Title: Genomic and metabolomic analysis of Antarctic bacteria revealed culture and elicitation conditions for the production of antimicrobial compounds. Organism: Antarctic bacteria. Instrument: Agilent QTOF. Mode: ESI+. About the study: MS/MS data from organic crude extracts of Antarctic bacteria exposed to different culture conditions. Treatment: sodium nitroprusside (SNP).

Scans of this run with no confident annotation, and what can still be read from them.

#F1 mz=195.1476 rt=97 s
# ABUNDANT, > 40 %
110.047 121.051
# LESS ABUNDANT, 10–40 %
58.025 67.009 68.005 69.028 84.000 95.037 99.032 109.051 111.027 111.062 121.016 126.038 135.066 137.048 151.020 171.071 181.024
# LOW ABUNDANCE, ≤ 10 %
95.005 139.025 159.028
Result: Tentative composition C11H19N2O+. A better scan would help confirm this.

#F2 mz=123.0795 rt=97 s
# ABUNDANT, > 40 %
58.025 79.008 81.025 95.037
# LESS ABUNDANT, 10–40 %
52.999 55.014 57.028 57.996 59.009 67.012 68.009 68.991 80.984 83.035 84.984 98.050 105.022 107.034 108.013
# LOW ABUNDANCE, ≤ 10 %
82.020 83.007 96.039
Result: Tentative composition C8H11O+. A better scan would help confirm this.

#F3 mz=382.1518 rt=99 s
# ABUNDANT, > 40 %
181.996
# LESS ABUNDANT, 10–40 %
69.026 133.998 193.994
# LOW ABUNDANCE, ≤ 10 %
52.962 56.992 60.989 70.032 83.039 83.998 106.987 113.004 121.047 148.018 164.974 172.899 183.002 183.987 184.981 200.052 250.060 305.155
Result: Tentative composition C16H24N5O4S+. A better scan would help confirm this.
Peak assignments: 113.004 = C5H5OS+
Candidates for C16H23N5O4S [M+H]+, with the chance of each: CSc1nc(NCC=C(C)C)c2ncn(C3OC(CO)C(O)C3O)c2n1 0.33; something else 0.67

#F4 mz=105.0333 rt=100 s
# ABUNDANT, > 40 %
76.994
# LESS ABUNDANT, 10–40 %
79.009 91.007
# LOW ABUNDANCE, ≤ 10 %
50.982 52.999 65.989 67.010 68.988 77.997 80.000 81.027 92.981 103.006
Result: Tentative composition C7H5O+. A better scan would help confirm this. Some main peaks are unassigned, so the spectrum may be mixed.

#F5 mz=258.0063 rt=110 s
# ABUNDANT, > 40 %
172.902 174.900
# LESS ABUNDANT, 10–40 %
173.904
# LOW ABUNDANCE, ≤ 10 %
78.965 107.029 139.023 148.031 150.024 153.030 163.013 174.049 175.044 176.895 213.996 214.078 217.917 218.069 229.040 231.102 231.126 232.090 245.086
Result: Tentative composition C11H10Cl2NO2+. A better scan would help confirm this. Some main peaks are unassigned, so the spectrum may be mixed.

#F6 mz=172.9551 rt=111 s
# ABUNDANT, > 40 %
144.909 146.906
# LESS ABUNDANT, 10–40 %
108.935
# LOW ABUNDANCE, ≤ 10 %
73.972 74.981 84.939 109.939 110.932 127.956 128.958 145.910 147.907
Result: Likely inorganic or metal-containing ion.

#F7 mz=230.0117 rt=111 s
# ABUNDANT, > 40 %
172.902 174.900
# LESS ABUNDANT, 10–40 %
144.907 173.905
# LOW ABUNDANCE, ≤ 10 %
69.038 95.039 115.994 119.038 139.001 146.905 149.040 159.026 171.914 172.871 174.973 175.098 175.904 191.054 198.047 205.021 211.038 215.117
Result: Likely inorganic or metal-containing ion. A better scan would help confirm this.

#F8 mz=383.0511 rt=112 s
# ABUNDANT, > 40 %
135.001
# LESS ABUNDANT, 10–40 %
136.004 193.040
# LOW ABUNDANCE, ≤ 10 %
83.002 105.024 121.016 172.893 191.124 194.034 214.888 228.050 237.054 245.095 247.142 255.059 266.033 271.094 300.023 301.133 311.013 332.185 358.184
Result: Formula candidates: C16H16FN2O4S2+, score 0.09.

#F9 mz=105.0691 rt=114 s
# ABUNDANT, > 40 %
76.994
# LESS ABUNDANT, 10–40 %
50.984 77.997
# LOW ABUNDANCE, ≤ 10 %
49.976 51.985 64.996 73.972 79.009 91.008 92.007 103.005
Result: Composition C8H9+; not identified further. A better scan would help confirm this. Some main peaks are unassigned, so the spectrum may be mixed.

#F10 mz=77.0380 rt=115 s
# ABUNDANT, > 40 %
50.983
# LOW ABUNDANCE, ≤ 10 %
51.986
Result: Tentative composition C6H5+. A better scan would help confirm this. Some main peaks are unassigned, so the spectrum may be mixed.

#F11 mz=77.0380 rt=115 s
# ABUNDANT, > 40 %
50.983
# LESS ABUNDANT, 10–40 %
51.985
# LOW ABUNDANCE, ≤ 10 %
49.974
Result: Tentative composition C6H5+. A better scan would help confirm this. Some main peaks are unassigned, so the spectrum may be mixed.

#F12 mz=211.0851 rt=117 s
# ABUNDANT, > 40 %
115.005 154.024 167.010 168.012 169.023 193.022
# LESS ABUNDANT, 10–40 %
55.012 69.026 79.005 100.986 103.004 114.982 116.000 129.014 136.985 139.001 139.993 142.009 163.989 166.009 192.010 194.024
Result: Composition C13H11N2O+; not identified further. A better scan would help confirm this. Some main peaks are unassigned, so the spectrum may be mixed.

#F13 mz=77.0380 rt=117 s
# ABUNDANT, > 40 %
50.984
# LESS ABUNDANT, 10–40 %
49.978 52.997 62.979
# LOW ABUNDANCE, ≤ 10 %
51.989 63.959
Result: Tentative composition C6H5+. A better scan would help confirm this.

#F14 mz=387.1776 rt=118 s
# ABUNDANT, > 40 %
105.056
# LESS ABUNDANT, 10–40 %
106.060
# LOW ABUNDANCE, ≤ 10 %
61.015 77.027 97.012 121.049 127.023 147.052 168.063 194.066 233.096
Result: Tentative composition C22H27O6+. A better scan would help confirm this.

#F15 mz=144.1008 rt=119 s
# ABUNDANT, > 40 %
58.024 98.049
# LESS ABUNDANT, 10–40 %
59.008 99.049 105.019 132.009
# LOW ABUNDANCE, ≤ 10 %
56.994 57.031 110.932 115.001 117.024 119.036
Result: Tentative composition C7H14NO2+. A better scan would help confirm this. Some main peaks are unassigned, so the spectrum may be mixed.

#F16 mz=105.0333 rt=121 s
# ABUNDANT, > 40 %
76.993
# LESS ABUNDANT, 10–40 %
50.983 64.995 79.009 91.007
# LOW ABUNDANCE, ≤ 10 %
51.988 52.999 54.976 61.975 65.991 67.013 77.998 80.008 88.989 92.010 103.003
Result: Tentative composition C7H5O+. A better scan would help confirm this. Some main peaks are unassigned, so the spectrum may be mixed.

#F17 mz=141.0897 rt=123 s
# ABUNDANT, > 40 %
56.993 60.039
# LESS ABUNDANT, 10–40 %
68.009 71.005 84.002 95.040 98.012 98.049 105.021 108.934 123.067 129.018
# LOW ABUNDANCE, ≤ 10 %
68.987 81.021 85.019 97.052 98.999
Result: Tentative composition C8H13O2+. A better scan would help confirm this. Some main peaks are unassigned, so the spectrum may be mixed.

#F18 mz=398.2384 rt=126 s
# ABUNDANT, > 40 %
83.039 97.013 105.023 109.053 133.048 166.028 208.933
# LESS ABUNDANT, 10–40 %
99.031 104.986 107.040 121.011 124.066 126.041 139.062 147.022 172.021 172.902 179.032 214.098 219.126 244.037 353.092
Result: Tentative composition C21H33N3NaO3+. This ion alone may not settle the call.

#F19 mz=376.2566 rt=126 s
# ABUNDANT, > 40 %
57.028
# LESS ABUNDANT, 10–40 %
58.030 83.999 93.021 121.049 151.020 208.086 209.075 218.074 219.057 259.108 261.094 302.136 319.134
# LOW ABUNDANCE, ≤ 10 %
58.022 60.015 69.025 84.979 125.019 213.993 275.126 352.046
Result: Tentative composition C21H34N3O3+. A better scan would help confirm this. Some main peaks are unassigned, so the spectrum may be mixed.

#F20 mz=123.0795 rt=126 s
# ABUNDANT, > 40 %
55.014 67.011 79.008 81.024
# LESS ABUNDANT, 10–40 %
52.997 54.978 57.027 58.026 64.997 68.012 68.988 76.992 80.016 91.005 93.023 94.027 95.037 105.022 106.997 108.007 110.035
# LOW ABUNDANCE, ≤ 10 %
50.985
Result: Tentative composition C8H11O+. This ion alone may not settle the call. Some main peaks are unassigned, so the spectrum may be mixed.

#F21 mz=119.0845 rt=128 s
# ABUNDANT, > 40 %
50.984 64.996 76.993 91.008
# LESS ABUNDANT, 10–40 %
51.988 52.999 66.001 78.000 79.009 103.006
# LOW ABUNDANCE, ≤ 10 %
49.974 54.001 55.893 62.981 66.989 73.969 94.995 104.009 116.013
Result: Composition C9H11+; not identified further. A better scan would help confirm this. Some main peaks are unassigned, so the spectrum may be mixed.

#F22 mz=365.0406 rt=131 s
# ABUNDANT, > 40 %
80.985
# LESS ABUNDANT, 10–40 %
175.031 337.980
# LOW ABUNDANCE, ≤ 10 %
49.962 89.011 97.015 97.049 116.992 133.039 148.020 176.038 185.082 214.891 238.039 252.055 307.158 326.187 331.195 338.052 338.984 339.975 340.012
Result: Formula candidates: C16H9ClF3N4O+, score 0.09.
